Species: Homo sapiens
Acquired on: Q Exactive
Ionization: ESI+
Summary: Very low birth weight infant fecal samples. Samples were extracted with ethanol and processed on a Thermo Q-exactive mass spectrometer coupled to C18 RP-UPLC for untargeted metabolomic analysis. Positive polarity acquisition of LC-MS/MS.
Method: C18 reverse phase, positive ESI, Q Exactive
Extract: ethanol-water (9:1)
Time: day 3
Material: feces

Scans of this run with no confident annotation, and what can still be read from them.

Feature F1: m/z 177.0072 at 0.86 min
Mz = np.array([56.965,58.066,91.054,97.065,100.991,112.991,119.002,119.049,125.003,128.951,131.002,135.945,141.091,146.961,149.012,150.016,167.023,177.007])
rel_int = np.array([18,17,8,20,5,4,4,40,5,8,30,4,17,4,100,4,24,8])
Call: Likely calcium adduct ion: CaC4H9O5+.

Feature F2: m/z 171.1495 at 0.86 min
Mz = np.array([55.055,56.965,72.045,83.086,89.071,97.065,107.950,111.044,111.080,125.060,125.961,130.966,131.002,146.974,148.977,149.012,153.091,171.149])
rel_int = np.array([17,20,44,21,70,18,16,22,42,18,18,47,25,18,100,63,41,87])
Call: Tentative composition C9H19N2O+. A better scan would help confirm this. Much of the strong signal is not assigned to this ion.

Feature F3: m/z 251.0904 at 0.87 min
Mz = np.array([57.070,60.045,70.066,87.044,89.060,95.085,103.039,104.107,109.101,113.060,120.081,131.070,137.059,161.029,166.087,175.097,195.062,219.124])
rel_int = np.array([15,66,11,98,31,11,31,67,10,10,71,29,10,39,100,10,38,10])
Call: Low-mass fragments fit 120.081 C8H10N+, 109.101 C8H13+, 104.107 C5H14NO+, 103.039 C4H7O3+, 95.085 C7H11+, 89.060 C4H9O2+, 87.044 C4H7O2+, 70.066 C4H8N+, 60.045 C2H6NO+, 57.070 C4H9+. Commonly read as 120.081 (phenylalanine immonium), 104.107 (choline), 89.060 (polyethylene glycol unit), though other structures fit. No formula scored well. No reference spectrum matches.

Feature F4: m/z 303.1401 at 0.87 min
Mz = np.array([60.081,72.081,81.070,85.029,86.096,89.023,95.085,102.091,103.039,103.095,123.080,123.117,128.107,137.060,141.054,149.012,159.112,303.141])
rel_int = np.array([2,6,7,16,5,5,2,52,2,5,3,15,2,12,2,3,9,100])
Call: Tentative composition C12H24NaO7+. Another ion of the same compound would help confirm this.

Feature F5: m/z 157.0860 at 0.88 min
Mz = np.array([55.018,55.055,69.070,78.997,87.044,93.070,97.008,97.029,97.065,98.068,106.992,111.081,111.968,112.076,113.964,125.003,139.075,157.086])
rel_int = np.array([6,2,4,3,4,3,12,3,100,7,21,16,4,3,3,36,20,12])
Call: Ion C8H13O3+, likely [M+H]+ of C8H12O3; structure open.
Chance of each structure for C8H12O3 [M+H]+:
6-(2-oxopropyl)oxan-2-one, CC(=O)CC1CCCC(=O)O1, p=0.14
5-butanoyloxolan-2-one, CCCC(=O)C1CCC(=O)O1, p=0.08
3-(3-oxobutyl)oxolan-2-one, CC(=O)CCC1CCOC1=O, p=0.04
not listed, p=0.74
Annotated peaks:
157.086 C8H13O3+ (precursor)
139.075 C8H11O2+ (loss of H2O)
111.081 C7H11O+ (loss of CH2O2)
97.065 C6H9O+ (loss of C2H4O2)
87.044 C4H7O2+ (loss of C4H6O)
55.018 C3H3O+ (loss of C5H10O2)

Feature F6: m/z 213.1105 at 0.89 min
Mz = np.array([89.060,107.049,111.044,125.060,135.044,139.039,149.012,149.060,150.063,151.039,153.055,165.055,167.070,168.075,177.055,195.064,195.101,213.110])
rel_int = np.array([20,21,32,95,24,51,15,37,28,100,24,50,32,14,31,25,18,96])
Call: Neutral losses: H2O to 195.101. Low-mass fragments fit 89.060 C4H9O2+. Commonly read as 89.060 (polyethylene glycol unit), though other structures fit. No formula scored well. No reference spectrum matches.

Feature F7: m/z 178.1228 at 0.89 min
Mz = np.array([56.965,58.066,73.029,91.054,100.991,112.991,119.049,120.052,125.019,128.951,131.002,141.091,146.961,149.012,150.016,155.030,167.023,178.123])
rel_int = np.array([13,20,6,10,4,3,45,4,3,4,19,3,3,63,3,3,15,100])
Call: Composition C11H16NO+; not identified further. A better scan would help confirm this.

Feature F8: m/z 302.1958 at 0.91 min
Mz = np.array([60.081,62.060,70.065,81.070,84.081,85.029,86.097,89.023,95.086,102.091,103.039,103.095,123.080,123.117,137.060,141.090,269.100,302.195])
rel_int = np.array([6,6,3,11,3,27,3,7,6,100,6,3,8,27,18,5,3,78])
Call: Tentatively CC1(C)CC(OC(=O)CCC(=O)O)CC(C)(C)N1CCO (C15H27NO5, [M+H]+).
Chance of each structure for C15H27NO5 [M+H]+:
CC1(C)CC(OC(=O)CCC(=O)O)CC(C)(C)N1CCO, p=0.58
CC1(C)CC(O)CC(C)(C)N1CCOC(=O)CCC(=O)O, p=0.05
CCON1C(C)(C)CC(OC(=O)CCC(=O)O)CC1(C)C, p=0.04
CC(O)N1C(C)(C)CC(OC(=O)CCC(=O)O)CC1(C)C, p=0.03
not listed, p=0.30
Annotated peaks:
302.195 C15H28NO5+ (precursor)
141.090 C8H13O2+ (loss of C7H15NO3)
137.060 C8H9O2+ (loss of C7H19NO3)
123.117 C9H15+ (loss of C6H13NO5)
123.080 C8H11O+ (loss of C7H17NO4)
103.039 C4H7O3+ (loss of C11H21NO2)
102.091 C5H12NO+
95.086 C7H11+
89.023 C3H5O3+
85.029 C4H5O2+
81.070 C6H9+
62.060 C2H8NO+
60.081 C3H10N+
